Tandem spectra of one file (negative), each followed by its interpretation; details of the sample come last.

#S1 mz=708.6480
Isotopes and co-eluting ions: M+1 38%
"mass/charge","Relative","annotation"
"86.016","22",""
"130.851","20",""
"139.886","20",""
"139.938","22",""
"151.034","19",""
"174.955","28",""
"287.849","22",""
"295.021","20",""
"406.405","33","C27H52NO-"
"568.531","27","C35H70NO4-"
"640.434","26",""
"662.647","100","C43H84NO3-"
-> Ion C44H86NO5-, likely [M+HCOO]- of C43H85NO3; structure open. Confidence 0.74. Retention 10.8 min. Energy setting: 35.

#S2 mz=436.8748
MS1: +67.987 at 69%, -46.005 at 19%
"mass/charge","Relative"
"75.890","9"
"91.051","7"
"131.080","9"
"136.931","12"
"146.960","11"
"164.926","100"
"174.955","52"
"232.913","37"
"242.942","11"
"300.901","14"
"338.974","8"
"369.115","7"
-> Reads as inorganic or metal-containing ion. Confidence 0.80. Retention 10.8 min. Energy setting: 35.

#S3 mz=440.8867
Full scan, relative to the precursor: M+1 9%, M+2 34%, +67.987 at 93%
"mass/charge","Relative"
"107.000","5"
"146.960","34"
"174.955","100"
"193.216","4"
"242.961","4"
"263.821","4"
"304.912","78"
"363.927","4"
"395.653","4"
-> Reads as inorganic or metal-containing ion. This scan alone may not settle the call. Confidence 0.78. Retention 10.8 min. Energy setting: 35.

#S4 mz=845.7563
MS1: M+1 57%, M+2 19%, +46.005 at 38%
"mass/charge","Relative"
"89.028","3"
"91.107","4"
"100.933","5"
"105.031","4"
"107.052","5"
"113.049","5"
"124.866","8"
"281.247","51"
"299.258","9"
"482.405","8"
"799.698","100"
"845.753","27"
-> Best ion formula, uncertain: C54H101O6-. This scan alone may not settle the call. Much of the strong signal is not assigned to this ion. Retention 10.8 min. Energy setting: 35.

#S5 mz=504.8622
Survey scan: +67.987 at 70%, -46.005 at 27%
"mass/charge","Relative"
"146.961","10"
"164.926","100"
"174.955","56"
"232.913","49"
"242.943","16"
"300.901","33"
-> Reads as inorganic or metal-containing ion. Confidence 0.80. Retention 10.8 min. Energy setting: 35.

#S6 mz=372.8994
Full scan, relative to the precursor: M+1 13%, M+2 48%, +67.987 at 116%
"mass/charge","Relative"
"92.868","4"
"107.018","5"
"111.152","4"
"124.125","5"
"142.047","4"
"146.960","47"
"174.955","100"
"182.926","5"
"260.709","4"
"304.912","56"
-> Reads as inorganic or metal-containing ion. Confidence 0.80. Retention 10.8 min. Energy setting: 35.

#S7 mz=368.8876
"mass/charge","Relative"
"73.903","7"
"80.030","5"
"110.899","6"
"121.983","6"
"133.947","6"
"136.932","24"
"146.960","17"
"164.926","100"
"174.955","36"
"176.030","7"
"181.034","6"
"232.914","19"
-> Reads as inorganic or metal-containing ion. Confidence 0.80. The spectrum may be mixed. Retention 10.8 min. Energy setting: 35.

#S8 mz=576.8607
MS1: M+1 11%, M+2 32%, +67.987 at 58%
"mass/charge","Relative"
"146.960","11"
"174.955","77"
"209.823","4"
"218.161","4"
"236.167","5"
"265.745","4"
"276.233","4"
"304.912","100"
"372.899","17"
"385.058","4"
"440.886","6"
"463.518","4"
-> Reads as inorganic or metal-containing ion. Confidence 0.80. Retention 10.8 min. Energy setting: 35.

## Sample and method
Organism or sample type: Homo sapiens
Mass spectrometer: Obitrap ID-X Tribrid
Clinical group: deceased body donor
Decomposition stage: Skeletonised
Material: tibial bone
Time: 834 days post-mortem
Method: HILIC, negative ESI, metabolomics
Title: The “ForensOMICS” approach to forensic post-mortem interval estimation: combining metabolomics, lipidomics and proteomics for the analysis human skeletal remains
